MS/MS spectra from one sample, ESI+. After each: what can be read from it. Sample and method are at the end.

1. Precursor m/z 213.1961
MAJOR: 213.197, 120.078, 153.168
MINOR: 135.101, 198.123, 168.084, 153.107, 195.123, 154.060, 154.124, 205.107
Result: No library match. No confident formula. Elutes at 9.3 min.

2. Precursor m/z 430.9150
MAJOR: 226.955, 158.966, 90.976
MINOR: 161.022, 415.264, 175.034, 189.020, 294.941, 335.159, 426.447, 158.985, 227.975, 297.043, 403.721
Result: Reads as inorganic or metal-containing ion. This scan alone may not settle the call. Elutes at 9.8 min.

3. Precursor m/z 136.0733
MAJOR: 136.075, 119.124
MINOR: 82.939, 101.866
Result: Tentative composition C6H11NNaO+. This scan alone may not settle the call. Elutes at 4.3 min.

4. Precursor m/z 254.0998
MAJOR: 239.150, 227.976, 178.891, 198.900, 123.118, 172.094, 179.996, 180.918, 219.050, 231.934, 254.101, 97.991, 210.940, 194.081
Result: Tentative composition C10H17NNaO5+. This ion alone may not settle the call. Some main peaks are unassigned, so the spectrum may be mixed. Elutes at 1.7 min.

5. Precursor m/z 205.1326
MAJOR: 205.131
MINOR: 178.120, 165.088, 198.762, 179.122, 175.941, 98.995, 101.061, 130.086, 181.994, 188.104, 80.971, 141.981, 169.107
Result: Ion formula C10H18N2NaO+; adduct and structure open. This ion alone may not settle the call. Elutes at 3.4 min.

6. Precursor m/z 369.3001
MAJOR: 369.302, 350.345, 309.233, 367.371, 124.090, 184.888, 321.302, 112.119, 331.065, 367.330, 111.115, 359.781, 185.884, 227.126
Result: Tentative composition C20H42NaO4+. This ion alone may not settle the call. Some main peaks are unassigned, so the spectrum may be mixed. Elutes at 7.6 min.

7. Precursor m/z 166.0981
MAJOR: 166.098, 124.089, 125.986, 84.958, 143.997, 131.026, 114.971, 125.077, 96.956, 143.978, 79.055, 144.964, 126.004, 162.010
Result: Tentative composition C8H12N3O+. This spectrum alone may not be enough to confirm it. Some main peaks are unassigned, so the spectrum may be mixed. Elutes at 4.0 min.

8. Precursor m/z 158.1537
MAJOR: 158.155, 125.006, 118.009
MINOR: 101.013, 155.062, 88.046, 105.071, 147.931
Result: Tentative composition C9H20NO+. This scan alone may not settle the call. Elutes at 4.6 min.

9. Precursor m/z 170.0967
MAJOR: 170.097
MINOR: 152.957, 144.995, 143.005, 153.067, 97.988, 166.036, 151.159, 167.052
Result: Ion formula C12H12N+; adduct and structure open. This scan alone may not settle the call. Elutes at 5.5 min.

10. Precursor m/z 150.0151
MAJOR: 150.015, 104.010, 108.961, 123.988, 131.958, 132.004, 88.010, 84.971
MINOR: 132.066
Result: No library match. No confident formula. Losses from the precursor: H2O to 132.004, CH2O2 to 104.010. Elutes at 3.1 min.

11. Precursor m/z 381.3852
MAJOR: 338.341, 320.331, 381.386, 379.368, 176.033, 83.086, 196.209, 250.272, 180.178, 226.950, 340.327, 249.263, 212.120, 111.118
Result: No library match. Candidate ion formulas, none certain: C24H49N2O+ 0.16. Elutes at 8.7 min.

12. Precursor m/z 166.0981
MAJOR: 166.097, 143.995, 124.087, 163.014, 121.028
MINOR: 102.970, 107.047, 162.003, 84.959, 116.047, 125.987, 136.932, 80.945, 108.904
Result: Tentative composition C8H12N3O+. This scan alone may not settle the call. Some main peaks are unassigned, so the spectrum may be mixed. Elutes at 5.0 min.

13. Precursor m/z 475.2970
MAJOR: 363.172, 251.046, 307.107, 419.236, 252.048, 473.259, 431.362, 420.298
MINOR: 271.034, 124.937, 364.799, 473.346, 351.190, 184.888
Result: Tentative composition C28H44O4P+. This scan alone may not settle the call. Some main peaks are unassigned, so the spectrum may be mixed. Elutes at 7.7 min.

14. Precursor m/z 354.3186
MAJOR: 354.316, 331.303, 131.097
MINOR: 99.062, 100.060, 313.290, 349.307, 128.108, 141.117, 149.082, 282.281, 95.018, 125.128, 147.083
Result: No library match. No confident formula. Elutes at 7.2 min.

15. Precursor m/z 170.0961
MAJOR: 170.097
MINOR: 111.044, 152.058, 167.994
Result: Tentative composition C12H12N+. Elutes at 5.5 min.

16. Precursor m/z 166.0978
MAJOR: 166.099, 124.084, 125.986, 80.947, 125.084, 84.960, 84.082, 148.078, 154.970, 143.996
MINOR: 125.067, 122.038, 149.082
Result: Tentative composition C8H12N3O+. This scan alone may not settle the call. Some main peaks are unassigned, so the spectrum may be mixed. Elutes at 6.2 min.

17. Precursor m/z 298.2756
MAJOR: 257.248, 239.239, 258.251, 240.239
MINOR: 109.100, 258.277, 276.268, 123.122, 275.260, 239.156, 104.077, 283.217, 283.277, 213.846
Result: Ion formula C18H36NO2+; adduct and structure open. Elutes at 7.8 min.

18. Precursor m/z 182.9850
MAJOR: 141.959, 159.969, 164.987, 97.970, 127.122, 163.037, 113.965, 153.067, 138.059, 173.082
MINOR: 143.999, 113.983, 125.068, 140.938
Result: Reads as inorganic or metal-containing ion. This scan alone may not settle the call. Elutes at 2.1 min.

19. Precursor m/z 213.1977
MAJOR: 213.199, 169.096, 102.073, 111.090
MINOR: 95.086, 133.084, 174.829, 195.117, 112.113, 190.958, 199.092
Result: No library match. No confident formula. Elutes at 9.6 min.

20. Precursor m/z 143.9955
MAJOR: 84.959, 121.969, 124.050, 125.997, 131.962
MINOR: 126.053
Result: Reads as inorganic or metal-containing ion. This scan alone may not settle the call. Elutes at 5.8 min.

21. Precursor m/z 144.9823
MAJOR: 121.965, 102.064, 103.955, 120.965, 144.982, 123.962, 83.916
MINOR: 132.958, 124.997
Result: Reads as inorganic or metal-containing ion. This scan alone may not settle the call. Elutes at 7.3 min.

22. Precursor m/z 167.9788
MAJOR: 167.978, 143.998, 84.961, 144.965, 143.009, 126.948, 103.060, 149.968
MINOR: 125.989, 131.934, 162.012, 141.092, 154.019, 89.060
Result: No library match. No confident formula. Losses from the precursor: H2O to 149.968. Elutes at 3.5 min.

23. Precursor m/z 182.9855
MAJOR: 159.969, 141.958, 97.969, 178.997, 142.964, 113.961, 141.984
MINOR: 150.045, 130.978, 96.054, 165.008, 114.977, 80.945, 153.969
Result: Reads as inorganic or metal-containing ion. This scan alone may not settle the call. Elutes at 2.0 min.

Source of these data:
Acquired on: maXis
Run type: blank
Method: C18 reversed-phase, positive mode, maXis
Study: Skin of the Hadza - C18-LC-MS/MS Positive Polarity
Keywords: food, honey, plants, environment
MassIVE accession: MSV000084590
